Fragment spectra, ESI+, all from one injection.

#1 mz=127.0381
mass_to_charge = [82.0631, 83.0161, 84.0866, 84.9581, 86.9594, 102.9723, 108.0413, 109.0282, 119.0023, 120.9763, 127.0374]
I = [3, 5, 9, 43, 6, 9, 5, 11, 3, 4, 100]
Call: Reads as inorganic or metal-containing ion. Estimated probability 0.80. tR 42 s.

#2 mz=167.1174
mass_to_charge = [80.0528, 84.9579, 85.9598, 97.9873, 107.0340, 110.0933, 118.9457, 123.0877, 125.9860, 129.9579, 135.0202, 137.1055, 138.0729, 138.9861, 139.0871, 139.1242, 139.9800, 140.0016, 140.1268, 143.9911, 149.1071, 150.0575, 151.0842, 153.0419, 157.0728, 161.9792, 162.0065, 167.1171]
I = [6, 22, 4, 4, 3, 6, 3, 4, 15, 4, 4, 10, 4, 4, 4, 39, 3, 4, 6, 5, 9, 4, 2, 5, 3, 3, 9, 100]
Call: Ion C9H15N2O+, likely [M+H]+ of C9H14N2O; structure open. tR 45 s.

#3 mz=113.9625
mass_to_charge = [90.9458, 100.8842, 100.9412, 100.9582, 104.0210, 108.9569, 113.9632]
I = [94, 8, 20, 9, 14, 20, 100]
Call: Reads as inorganic or metal-containing ion. This scan alone may not settle the call. Estimated probability 0.73. tR 72 s.

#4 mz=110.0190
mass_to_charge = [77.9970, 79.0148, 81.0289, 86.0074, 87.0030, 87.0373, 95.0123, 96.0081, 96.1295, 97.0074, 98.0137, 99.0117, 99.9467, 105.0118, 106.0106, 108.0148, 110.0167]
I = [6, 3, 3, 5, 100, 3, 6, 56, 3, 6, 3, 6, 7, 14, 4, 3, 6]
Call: Probably not a sample metabolite as such: magnesium adduct ion, MgC2H7O2Na+. Estimated probability 0.81. tR 49 s.

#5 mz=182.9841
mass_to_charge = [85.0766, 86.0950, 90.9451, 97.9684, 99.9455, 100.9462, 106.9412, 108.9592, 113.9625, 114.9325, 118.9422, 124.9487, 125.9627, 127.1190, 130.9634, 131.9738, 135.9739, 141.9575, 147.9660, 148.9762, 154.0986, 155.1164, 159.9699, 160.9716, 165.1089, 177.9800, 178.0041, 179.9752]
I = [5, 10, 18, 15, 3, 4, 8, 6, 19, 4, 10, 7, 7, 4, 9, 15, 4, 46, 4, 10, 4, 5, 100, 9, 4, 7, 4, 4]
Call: Reads as inorganic or metal-containing ion. Estimated probability 0.80. tR 70 s.

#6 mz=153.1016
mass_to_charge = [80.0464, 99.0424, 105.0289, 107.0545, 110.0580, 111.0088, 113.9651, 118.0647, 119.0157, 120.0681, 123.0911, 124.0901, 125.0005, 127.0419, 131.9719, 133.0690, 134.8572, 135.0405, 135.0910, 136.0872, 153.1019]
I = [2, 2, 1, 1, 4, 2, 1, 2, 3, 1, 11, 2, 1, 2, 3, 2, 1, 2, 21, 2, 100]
annotation = ["", "", "", "", "", "", "", "C8H8N+ loss of H2O + NH3", "", "", "C7H11N2+ loss of CH2O", "", "", "", "", "", "", "", "C8H11N2+ loss of H2O", "", "C8H13N2O+ precursor"]
Call: Ion C8H13N2O+, likely [M+H]+ of C8H12N2O; structure open. Estimated probability 0.82. tR 72 s.

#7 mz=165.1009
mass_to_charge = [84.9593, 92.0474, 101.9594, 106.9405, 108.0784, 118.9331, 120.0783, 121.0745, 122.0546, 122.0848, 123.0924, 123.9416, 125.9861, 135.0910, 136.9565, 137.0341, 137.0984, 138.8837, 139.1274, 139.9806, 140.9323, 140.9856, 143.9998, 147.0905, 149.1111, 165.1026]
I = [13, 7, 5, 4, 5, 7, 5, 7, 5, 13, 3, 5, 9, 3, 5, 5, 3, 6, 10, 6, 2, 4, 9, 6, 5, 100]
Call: Tentative composition C9H13N2O+. This scan alone may not settle the call. tR 64 s.

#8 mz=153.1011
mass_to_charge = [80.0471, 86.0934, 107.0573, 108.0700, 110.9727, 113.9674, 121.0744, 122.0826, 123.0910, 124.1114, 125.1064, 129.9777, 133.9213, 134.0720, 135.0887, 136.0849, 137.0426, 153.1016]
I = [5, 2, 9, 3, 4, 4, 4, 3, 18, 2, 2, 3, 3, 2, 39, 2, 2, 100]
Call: Ion formula C8H13N2O+; adduct and structure open. This scan alone may not settle the call. tR 36 s.

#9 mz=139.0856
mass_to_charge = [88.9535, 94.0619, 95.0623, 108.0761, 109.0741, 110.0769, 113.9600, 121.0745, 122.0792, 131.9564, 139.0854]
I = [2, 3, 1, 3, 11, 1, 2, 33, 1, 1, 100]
annotation = ["", "", "", "", "C6H9N2+ loss of CH2O", "", "", "C7H9N2+ loss of H2O", "", "", "C7H11N2O+ precursor"]
Call: Ion C7H11N2O+, likely [M+H]+ of C7H10N2O; structure open. This scan alone may not settle the call. Estimated probability 0.88. tR 100 s.

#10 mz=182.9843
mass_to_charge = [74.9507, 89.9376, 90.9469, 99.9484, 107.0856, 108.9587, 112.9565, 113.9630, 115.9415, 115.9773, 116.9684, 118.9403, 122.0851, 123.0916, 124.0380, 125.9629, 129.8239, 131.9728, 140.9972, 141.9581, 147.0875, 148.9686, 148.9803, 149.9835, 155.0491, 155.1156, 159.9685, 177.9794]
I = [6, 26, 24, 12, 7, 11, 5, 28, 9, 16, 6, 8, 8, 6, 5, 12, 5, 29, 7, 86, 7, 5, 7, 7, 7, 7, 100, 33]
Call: Reads as inorganic or metal-containing ion. This scan alone may not settle the call. Estimated probability 0.78. tR 36 s.

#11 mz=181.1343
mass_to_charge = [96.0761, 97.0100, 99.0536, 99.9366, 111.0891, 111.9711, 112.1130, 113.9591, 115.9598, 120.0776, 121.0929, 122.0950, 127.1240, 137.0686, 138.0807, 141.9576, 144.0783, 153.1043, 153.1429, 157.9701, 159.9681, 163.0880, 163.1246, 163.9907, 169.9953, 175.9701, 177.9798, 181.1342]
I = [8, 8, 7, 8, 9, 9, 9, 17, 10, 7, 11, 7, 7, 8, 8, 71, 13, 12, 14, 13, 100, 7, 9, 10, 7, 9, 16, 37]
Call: By mass alone: 127.1240 C7H15N2+, 112.1130 C7H14N+. tR 86 s.

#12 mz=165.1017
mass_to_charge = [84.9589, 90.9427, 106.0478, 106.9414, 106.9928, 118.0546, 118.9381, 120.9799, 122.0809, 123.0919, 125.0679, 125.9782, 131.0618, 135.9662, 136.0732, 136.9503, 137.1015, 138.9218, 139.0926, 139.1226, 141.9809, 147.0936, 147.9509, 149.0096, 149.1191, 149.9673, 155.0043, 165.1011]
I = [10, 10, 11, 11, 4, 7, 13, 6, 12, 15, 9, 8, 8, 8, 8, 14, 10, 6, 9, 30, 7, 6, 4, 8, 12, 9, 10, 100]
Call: Tentative composition C9H13N2O+. This scan alone may not settle the call. tR 87 s.

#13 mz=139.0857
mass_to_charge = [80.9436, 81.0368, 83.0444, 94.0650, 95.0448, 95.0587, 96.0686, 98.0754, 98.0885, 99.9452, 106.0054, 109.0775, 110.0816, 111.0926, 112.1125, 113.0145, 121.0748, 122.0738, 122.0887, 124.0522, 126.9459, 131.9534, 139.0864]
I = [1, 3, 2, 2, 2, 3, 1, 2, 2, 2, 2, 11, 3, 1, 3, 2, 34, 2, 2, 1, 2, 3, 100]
annotation = ["", "", "", "C6H8N+ loss of CH3NO", "", "C5H7N2+ loss of C2H4O", "", "", "", "", "", "", "", "", "", "", "C7H9N2+ loss of H2O", "", "", "", "", "", "C7H11N2O+ precursor"]
Call: Ion C7H11N2O+, likely [M+H]+ of C7H10N2O; structure open. This scan alone may not settle the call. Estimated probability 0.88. tR 67 s.

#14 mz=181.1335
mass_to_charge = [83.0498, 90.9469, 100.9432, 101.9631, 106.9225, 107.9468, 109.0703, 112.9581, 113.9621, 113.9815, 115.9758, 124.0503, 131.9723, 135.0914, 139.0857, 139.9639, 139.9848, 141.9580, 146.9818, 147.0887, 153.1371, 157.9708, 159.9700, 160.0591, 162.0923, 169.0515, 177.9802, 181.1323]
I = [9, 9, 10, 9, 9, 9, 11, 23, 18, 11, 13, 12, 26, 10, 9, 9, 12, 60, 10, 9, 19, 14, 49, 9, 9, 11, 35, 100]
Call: Tentative composition C10H17N2O+. The call may need more than this one scan. Some main peaks are unassigned, so the spectrum may be mixed. tR 45 s.

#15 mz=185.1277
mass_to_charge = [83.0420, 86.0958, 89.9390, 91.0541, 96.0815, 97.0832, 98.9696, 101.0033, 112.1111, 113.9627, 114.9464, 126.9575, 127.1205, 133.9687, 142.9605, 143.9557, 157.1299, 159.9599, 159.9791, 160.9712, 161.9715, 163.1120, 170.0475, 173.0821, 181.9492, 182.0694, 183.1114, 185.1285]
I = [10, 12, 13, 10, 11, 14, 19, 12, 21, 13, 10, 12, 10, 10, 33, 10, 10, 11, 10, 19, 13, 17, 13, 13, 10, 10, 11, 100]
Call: Tentative composition C9H17N2O2+. This scan alone may not settle the call. Some main peaks are unassigned, so the spectrum may be mixed. tR 111 s.

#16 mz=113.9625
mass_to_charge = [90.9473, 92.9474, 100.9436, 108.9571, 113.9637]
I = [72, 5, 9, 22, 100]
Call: Reads as inorganic or metal-containing ion. Estimated probability 0.80. tR 36 s.

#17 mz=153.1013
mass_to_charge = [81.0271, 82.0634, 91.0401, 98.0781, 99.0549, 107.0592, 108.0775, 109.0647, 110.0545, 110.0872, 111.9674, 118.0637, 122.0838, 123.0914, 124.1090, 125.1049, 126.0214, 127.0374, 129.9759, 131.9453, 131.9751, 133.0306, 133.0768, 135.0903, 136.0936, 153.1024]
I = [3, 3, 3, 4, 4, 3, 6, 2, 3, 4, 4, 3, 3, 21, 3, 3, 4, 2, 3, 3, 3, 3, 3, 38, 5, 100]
annotation = ["", "C5H8N+ loss of C3H5NO", "", "", "C4H7N2O+ loss of C4H6", "C6H7N2+ loss of C2H6O", "", "C7H9O+ loss of CH4N2", "", "", "", "C8H8N+ loss of H2O + NH3", "", "C7H11N2+ loss of CH2O", "", "", "", "", "", "", "", "", "", "C8H11N2+ loss of H2O", "", "C8H13N2O+ precursor"]
Call: Tentative composition C8H13N2O+. Estimated probability 0.60. tR 103 s.
Ranked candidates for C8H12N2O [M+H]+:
- CCc1cnc(CCO)cn1 (in silico): 0.04
- 2-(3-amino-5-methyl-2-pyridinyl)ethanol, Cc1cnc(CCO)c(N)c1: 0.03
- Cc1cnc(CCO)c(C)n1 (in silico): 0.03
- CCc1cncc(CCO)n1 (in silico): 0.03
- something else: 0.87

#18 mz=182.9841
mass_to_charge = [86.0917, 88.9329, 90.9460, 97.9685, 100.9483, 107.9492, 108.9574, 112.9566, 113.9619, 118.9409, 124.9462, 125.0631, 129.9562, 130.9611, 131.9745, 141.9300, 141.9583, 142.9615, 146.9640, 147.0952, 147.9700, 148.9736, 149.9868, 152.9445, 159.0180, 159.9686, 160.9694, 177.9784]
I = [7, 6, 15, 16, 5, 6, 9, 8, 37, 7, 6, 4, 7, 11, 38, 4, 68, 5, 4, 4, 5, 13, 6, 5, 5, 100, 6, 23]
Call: Reads as inorganic or metal-containing ion. Estimated probability 0.80. tR 104 s.

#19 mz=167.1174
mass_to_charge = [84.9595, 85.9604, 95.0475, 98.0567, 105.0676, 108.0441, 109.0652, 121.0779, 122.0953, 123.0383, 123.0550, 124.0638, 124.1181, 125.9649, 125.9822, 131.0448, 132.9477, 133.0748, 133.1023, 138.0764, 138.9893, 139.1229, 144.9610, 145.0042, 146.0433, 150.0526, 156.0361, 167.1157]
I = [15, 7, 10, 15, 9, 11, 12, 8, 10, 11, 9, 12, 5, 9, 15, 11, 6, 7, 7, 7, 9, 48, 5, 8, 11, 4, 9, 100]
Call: Ion C9H15N2O+, likely [M+H]+ of C9H14N2O; structure open. tR 84 s.

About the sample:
Acquired on: maXis 4G
Run type: blank
Data set: AMG Bloom Attack
Repository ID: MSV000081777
